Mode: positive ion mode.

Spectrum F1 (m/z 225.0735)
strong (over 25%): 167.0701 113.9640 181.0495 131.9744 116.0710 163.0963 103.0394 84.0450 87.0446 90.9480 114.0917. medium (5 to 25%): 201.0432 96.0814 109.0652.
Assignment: The ion is C9H14NaO5+. This ion alone may not settle the call. Much of the strong signal is not assigned to this ion. Elutes at 0.7 min.

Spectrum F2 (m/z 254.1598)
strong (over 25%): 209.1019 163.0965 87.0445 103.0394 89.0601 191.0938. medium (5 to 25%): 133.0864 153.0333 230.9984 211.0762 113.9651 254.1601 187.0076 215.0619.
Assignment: Likely formula C10H20O6 ([M+NH4]+, ion C10H24NO6+). Estimated probability 0.77. Elutes at 0.7 min.
Assigned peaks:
- 254.1601 precursor
- 209.1019 C8H17O6+ (C2H7N lost)
- 163.0965 C7H15O4+ (C3H9NO2 lost)
- 103.0394 C4H7O3+
- 89.0601 C4H9O2+
- 87.0445 C4H7O2+

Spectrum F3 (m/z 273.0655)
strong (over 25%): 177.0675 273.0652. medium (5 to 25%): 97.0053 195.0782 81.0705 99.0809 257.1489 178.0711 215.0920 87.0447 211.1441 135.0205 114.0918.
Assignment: Small ions: 114.0918 C6H12NO+, 99.0809 C6H11O+, 87.0447 C4H7O2+, 81.0705 C6H9+. Formula: undetermined. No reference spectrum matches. Elutes at 0.7 min.

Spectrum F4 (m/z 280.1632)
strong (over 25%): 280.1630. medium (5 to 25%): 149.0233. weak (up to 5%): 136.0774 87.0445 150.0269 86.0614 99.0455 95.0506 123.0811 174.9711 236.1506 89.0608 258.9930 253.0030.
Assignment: Small ions: 123.0811 C8H11O+, 87.0445 C4H7O2+. Formula: undetermined. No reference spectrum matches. Elutes at 0.7 min.

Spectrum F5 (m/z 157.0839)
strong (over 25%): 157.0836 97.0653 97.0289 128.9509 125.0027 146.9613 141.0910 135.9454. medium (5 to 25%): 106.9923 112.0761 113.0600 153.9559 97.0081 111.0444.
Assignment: Tentative composition C6H14NaO3+. The call may need more than this one scan. Much of the strong signal is not assigned to this ion. Elutes at 0.7 min.

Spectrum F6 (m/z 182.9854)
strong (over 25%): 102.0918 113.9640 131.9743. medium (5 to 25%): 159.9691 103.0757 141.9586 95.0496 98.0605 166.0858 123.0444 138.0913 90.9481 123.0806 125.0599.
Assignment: Reads as iron adduct ion (FeC5H7N2O2+). Estimated probability 0.70. Elutes at 0.7 min.

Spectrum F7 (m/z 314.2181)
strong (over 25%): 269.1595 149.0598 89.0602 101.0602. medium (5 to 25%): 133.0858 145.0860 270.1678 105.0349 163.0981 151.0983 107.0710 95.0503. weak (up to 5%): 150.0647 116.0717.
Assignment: Tentative composition C13H32NO7+. Estimated probability 0.70. Elutes at 0.7 min.
Assigned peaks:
- 269.1595 C11H25O7+ (C2H7N lost)
- 149.0598 C9H9O2+
- 145.0860 C7H13O3+
- 107.0710 C4H11O3+
- 101.0602 C5H9O2+
- 95.0503 C6H7O+
- 89.0602 C4H9O2+

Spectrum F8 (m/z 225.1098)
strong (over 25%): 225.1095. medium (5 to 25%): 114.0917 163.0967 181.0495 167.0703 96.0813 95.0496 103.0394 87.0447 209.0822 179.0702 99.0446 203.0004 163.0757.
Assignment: Likely formula C10H18O4 ([M+Na]+, ion C10H18NaO4+). Elutes at 0.7 min.

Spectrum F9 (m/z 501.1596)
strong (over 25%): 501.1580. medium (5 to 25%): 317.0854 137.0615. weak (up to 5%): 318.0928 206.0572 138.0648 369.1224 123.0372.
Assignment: Tentatively COc1cc(OC)c(OC2OC(COC3OCC(O)(CO)C3O)C(O)C(O)C2O)c(OC)c1 or a related isomer (C20H30O13, [M+Na]+). Estimated probability 0.50. Elutes at 0.7 min.
Assigned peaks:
- 501.1580 precursor
- 317.0854 C11H18NaO9+
- 206.0572 C11H10O4+•

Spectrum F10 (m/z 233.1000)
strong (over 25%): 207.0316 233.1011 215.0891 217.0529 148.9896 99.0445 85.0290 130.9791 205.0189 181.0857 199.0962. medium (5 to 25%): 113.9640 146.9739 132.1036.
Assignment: Neutral losses: H2O to 215.0891. Formula: undetermined. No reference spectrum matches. Elutes at 0.7 min.

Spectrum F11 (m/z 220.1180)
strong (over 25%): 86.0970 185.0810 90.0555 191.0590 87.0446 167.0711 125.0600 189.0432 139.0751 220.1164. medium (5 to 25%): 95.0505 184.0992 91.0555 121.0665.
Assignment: Tentative composition C9H18NO5+. Estimated probability 0.87. Elutes at 0.7 min.
Assigned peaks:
- 220.1164 precursor
- 185.0810 C9H13O4+ (H2O + NH3 lost)
- 167.0711 C9H11O3+ (2 H2O + NH3 lost)
- 139.0751 C8H11O2+ (CH7NO3 lost)
- 125.0600 C7H9O2+ (C2H9NO3 lost)
- 90.0555 C3H8NO2+
- 87.0446 C4H7O2+
- 86.0970 C5H12N+

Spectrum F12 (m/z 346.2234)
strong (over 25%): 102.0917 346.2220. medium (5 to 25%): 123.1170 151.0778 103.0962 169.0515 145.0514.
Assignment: Likely formula C17H31NO6 ([M+H]+, ion C17H32NO6+). A better scan would help confirm this. Estimated probability 0.91. Elutes at 0.7 min.
Structure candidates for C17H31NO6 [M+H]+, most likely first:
- CC1(C)CC(O)CC(C)(C)N1CCOC(=O)CCC(=O)OCCO (in silico): 15%
- COC(=O)CC(OCCN1C(C)(C)CC(O)CC1(C)C)C(=O)OC: 4%
- other: 81%
Assigned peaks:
- 346.2220 precursor
- 123.1170 C9H15+
- 102.0917 C5H12NO+

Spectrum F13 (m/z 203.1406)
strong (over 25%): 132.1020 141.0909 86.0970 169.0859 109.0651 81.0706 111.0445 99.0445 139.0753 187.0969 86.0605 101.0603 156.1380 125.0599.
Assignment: Small ions: 132.1020 C6H14NO2+, 109.0651 C7H9O+, 101.0603 C5H9O2+, 99.0445 C5H7O2+, 86.0970 C5H12N+, 86.0605 C4H8NO+, 81.0706 C6H9+. Often a marker: 86.0970 (leucine or isoleucine immonium); isomers are possible. Formula: undetermined. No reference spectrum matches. Elutes at 0.7 min.

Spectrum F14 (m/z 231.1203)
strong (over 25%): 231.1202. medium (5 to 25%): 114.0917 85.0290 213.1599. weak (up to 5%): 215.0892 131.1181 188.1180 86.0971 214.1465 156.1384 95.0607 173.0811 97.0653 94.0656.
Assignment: Small ions: 114.0917 C6H12NO+, 95.0607 C5H7N2+, 94.0656 C6H8N+. Formula candidates: C7H15N6O3+ (score 0.09, explains 51%). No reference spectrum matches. Elutes at 0.7 min.

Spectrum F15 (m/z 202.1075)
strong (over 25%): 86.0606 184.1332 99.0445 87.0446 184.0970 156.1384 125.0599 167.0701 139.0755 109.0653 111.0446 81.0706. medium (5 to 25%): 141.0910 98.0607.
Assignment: [M+H]+ of C9H15NO4; best candidate, uncertain: 4-(4-oxopentanoylamino)butanoic acid, CC(=O)CCC(=O)NCCCC(=O)O. Estimated probability 0.69. Elutes at 0.8 min.
Structure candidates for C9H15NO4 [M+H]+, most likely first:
- 4-(4-oxopentanoylamino)butanoic acid, CC(=O)CCC(=O)NCCCC(=O)O: 69%
- other: 31%
Assigned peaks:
- 184.0970 C9H14NO3+ (H2O lost)
- 167.0701 C9H11O3+ (H2O + NH3 lost)
- 141.0910 C8H13O2+ (CH3NO2 lost)
- 139.0755 C8H11O2+ (CH5NO2 lost)
- 125.0599 C7H9O2+ (C2H7NO2 lost)
- 111.0446 C6H7O2+ (C3H9NO2 lost)
- 109.0653 C7H9O+ (C2H7NO3 lost)
- 99.0445 C5H7O2+
- 98.0607 C5H8NO+
- 87.0446 C4H7O2+
- 86.0606 C4H8NO+
- 81.0706 C6H9+

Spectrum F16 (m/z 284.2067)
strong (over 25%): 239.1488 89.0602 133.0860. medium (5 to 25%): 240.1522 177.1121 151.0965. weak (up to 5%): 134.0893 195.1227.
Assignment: [M+NH4]+ of C12H26O6; best candidate, uncertain: 3,6,9,12,15-Pentaoxaheptadecan-1-ol, CCOCCOCCOCCOCCOCCO. Estimated probability 0.55. Elutes at 0.8 min.
Structure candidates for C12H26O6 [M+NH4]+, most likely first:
- 3,6,9,12,15-Pentaoxaheptadecan-1-ol, CCOCCOCCOCCOCCOCCO: 55%
- other: 45%
Assigned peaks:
- 239.1488 C10H23O6+ (C2H7N lost)
- 195.1227 C8H19O5+ (C4H11NO lost)
- 151.0965 C6H15O4+
- 89.0602 C4H9O2+

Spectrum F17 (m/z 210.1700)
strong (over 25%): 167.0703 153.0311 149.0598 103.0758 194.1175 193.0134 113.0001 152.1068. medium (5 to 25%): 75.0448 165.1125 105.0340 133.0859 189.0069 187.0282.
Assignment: Neutral losses: C2H7N to 165.1125. Formula: undetermined. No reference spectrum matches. Elutes at 0.8 min.

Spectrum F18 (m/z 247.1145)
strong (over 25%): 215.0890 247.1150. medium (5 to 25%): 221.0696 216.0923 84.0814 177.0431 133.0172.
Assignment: Tentative composition C9H20NaO6+. A better scan would help confirm this. Estimated probability 0.74. Elutes at 0.8 min.
Assigned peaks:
- 247.1150 precursor
- 215.0890 C8H16NaO5+ (CH4O lost)

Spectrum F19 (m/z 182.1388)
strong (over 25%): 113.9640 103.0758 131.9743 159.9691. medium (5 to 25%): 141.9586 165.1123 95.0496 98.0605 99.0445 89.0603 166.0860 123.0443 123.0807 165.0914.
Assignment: The ion is C7H20NO4+. Much of the strong signal is not assigned to this ion. Elutes at 0.8 min.

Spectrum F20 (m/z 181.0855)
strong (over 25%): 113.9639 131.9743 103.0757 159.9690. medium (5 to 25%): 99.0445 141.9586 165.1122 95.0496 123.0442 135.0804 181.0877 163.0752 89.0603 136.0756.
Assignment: Tentative composition C10H13O3+. Much of the strong signal is not assigned to this ion. Elutes at 0.8 min.

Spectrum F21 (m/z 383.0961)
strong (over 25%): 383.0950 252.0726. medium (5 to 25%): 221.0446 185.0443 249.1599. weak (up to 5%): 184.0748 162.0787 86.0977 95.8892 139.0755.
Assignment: Tentative composition C15H20NaO10+. A better scan would help confirm this. Elutes at 0.8 min.

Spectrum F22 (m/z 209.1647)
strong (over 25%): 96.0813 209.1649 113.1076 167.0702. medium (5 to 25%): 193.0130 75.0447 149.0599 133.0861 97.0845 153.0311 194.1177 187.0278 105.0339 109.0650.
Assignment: Tentative composition C12H21N2O+. Estimated probability 0.81. Elutes at 0.9 min.
Assigned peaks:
- 209.1649 precursor
- 113.1076 C6H13N2+ (C6H8O lost)
- 109.0650 C7H9O+
- 105.0339 C7H5O+
- 96.0813 C6H10N+

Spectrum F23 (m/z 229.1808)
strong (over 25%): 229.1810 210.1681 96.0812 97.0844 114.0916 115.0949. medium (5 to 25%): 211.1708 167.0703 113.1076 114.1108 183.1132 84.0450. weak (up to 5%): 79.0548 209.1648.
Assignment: Formula: undetermined. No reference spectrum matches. Elutes at 0.9 min.

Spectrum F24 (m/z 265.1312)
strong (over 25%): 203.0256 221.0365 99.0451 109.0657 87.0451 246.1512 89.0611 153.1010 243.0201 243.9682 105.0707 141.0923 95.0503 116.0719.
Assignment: Small ions: 105.0707 C8H9+. Formula: undetermined. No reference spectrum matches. Elutes at 0.9 min.

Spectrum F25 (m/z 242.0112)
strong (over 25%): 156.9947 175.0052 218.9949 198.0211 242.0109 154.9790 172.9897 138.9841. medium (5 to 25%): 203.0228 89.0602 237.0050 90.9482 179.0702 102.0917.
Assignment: Reads as iron adduct ion (FeC8H12NO4+). Estimated probability 0.91. Elutes at 0.9 min.

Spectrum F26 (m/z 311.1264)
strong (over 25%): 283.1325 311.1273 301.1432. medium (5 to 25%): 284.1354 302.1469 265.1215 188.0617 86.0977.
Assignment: Neutral losses: CO to 283.1325, CH2O2 to 265.1215. Formula: undetermined. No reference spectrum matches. Elutes at 0.9 min.

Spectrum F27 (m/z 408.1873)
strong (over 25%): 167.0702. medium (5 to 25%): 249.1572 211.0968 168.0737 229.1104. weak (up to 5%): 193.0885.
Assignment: Tentatively COc1cc(CC(O)CO)cc(OC)c1OC1OC(CO)C(O)C(O)C1O or a related isomer (C17H26O10, [M+NH4]+). Estimated probability 0.52. Elutes at 0.9 min.
Structure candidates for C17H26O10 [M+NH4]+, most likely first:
- COc1cc(CC(O)CO)cc(OC)c1OC1OC(CO)C(O)C(O)C1O: 52%
- Todatriol glucoside, COc1cc(CC(O)COC2OC(CO)C(O)C(O)C2O)cc(O)c1OC: 10%
- COc1cc(CC(O)COC2OC(CO)C(O)C(O)C2O)cc(OC)c1O: 6%
- other: 32%
Assigned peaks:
- 229.1104 C14H15NO2+•
- 211.0968 C11H15O4+
- 167.0702 C9H11O3+

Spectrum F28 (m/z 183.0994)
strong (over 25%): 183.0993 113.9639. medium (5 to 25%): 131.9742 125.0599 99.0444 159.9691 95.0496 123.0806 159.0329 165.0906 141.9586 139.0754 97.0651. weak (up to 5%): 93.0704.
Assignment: Small ions: 125.0599 C7H9O2+. Formula: undetermined. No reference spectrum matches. Elutes at 0.9 min.

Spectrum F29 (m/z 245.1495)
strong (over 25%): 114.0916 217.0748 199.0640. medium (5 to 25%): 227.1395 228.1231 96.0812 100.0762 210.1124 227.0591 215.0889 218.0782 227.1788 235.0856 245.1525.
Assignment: The ion is C11H21N2O4+. A better scan would help confirm this. Elutes at 0.9 min.

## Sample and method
Listed for the study as a whole: Homo sapiens, environmental samples
Acquired on: Orbitrap (Q-Exactive)
Study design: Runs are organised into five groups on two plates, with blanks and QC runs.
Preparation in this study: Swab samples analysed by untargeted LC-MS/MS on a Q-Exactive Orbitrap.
Material: swab
Accession: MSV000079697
